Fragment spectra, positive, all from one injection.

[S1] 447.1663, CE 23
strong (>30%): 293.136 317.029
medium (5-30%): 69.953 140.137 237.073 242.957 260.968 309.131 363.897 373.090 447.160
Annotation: Unassigned. RT 1.8 min.

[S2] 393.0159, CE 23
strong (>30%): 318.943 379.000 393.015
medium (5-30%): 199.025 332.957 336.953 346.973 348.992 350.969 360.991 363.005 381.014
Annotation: Likely inorganic or metal-containing ion. Confidence 0.80. RT 1.9 min.

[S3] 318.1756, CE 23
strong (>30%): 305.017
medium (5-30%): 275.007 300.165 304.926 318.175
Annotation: Ion formula probably C17H26NaO4+. The selected precursor is its M+1 isotope peak. RT 1.9 min.

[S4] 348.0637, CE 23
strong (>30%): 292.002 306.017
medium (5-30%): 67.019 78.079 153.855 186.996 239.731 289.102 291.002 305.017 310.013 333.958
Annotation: Mass differences fit C3H6 to 306.017, C4H8 to 292.002. RT 2.0 min.

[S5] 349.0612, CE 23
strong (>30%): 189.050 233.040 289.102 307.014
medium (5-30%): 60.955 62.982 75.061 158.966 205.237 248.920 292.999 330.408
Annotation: Mass differences fit C3H6 to 307.014. The spectrum may be mixed. RT 2.1 min.

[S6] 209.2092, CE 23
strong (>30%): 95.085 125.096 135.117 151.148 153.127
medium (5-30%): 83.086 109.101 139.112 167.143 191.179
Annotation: The ion is C14H26N+. The selected precursor is its M+1 isotope peak. Confidence 0.95. The spectrum may be mixed. RT 2.2 min.

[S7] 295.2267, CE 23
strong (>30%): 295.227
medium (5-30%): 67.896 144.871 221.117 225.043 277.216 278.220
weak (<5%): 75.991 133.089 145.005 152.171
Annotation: Ion formula probably C18H31O3+. The spectrum may be mixed. RT 2.4 min.

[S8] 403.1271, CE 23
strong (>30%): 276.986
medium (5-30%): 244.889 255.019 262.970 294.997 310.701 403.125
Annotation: Likely metal adduct ion. Confidence 0.58. RT 2.5 min.

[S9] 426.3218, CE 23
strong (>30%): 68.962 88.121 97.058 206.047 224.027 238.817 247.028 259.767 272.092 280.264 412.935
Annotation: Ion formula probably C24H44NO5+. This scan alone may not settle the call. Much of the strong signal is not assigned to this ion. RT 2.6 min.

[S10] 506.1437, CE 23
strong (>30%): 80.948 87.044 [C4H7O2+] 249.124 [C13H17N2O3+] 446.123 [C20H21ClN5O5+ (C2H4O2 lost)] 464.130 506.143 [precursor]
medium (5-30%): 78.037 116.910
Annotation: Likely CC(=O)Nc1cc(N(CCOC(C)=O)CCOC(C)=O)ccc1N=Nc1ccc([N+](=O)[O-])cc1Cl (C22H24ClN5O7, [M+H]+). Class: Benzene and substituted derivatives. Confidence 0.70. RT 2.8 min.
Possible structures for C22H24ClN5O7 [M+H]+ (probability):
CC(=O)Nc1cc(N(CCOC(C)=O)CCOC(C)=O)ccc1N=Nc1ccc([N+](=O)[O-])cc1Cl 70%
something else 30%

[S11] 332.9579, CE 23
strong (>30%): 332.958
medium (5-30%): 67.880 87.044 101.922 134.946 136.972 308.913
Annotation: Likely inorganic or metal-containing ion. Confidence 0.65. The spectrum may be mixed. RT 2.8 min.

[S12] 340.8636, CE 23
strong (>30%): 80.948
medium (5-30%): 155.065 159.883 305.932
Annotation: Likely inorganic or metal-containing ion. Confidence 0.65. The spectrum may be mixed. RT 2.9 min.

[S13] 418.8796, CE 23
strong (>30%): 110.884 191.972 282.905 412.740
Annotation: Likely inorganic or metal-containing ion. Confidence 0.65. The spectrum may be mixed. RT 3.2 min.

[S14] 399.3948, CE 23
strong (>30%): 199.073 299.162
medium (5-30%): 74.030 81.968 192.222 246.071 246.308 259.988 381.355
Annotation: Ion formula probably C24H51N2O2+. This ion alone may not settle the call. The spectrum may be mixed. RT 3.7 min.

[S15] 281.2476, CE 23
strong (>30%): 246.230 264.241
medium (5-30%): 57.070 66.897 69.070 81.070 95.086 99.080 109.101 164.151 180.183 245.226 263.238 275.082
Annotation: Ion formula probably C18H33O2+. The spectrum may be mixed. RT 3.7 min.

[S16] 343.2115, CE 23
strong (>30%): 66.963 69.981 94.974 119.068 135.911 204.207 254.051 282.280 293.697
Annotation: Ion formula probably C18H31O6+. This ion alone may not settle the call. Much of the strong signal is not assigned to this ion. RT 3.8 min.

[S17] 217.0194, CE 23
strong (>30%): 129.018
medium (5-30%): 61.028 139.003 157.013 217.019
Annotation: No annotation. The spectrum may be mixed. RT 4.0 min.

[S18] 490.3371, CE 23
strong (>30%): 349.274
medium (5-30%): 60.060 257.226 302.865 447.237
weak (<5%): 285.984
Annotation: Ranked ion formulas (unconfirmed): C25H48NO8+ (53% of fragment height). If C25H48NO8+: assigned ions: 349.274 C22H37O3+, 257.226 C19H29+. The spectrum may be mixed. RT 4.3 min.

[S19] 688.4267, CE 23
strong (>30%): 89.060 [C4H9O2+] 90.896 102.128 104.004 127.998 177.112 [C8H17O4+] 207.919 295.009 [C12H7O9+] 313.019 [C12H9O10+] 357.070 369.082 [C16H17O10+] 431.086 432.087 433.084
Annotation: Ion formula probably C35H62NO12+. Confidence 0.63. The spectrum may be mixed. RT 4.4 min.

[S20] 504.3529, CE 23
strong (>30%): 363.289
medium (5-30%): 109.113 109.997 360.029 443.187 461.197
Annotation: Ranked ion formulas (unconfirmed): C26H50NO8+ (37% of fragment height). RT 4.4 min.

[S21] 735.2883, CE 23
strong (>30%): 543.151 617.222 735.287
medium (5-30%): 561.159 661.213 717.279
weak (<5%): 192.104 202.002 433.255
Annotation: Mass differences fit H2O to 717.279. RT 4.5 min.

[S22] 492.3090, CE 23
strong (>30%): 351.289 [C22H39O3+]
medium (5-30%): 56.416 67.561 73.127 75.447 85.769 264.989 464.309
Annotation: Ion formula probably C24H47NO7P+. Class: Glycerophospholipids. Confidence 0.52. RT 4.5 min.

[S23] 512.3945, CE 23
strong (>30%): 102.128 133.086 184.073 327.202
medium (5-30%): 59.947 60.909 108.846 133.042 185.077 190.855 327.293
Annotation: Unknown. RT 4.8 min.

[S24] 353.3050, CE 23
strong (>30%): 353.305 [precursor]
weak (<5%): 83.086 [C6H11+] 97.101 [C7H13+] 297.125
Annotation: Ion formula probably C22H41O3+. Confidence 0.89. RT 4.9 min.
Possible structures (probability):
CCCCCC1CCC(C2CCC(C)(OC(=O)OCCC)CC2)CC1 as [M+H]+ 7%
Docosanedioate, O=C(O)CCCCCCCCCCCCCCCCCCCCC(=O)O as [M+H-H2O]+ 3%
something else 90%

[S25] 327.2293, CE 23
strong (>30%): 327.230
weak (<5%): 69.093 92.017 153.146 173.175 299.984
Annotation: The ion is C20H32NaO2+. This ion alone may not settle the call. RT 5.0 min.

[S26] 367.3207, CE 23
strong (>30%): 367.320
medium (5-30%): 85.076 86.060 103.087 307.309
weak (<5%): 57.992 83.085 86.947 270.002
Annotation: Ion formula probably C23H43O3+. Possibly formed in the source. RT 5.1 min.

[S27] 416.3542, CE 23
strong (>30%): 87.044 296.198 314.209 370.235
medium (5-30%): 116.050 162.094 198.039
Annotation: No confident match or formula. RT 5.2 min.

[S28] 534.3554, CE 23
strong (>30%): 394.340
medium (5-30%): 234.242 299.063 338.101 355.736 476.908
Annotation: The ion is C27H53NO7P+. This scan alone may not settle the call. RT 5.3 min.

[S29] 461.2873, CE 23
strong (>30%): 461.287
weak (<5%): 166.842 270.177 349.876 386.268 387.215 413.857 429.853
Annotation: Ion formula probably C25H42NaO6+. RT 5.3 min.

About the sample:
Sample origin: Homo sapiens
Instrument: Thermo Orbitrap Exploris 240
Material: cultured fibroblast cells
Strain: HFF-hTERT fibroblasts
Treatment: HCMV infection (TB40/E-GFP)
Time: 72 hours post infection
This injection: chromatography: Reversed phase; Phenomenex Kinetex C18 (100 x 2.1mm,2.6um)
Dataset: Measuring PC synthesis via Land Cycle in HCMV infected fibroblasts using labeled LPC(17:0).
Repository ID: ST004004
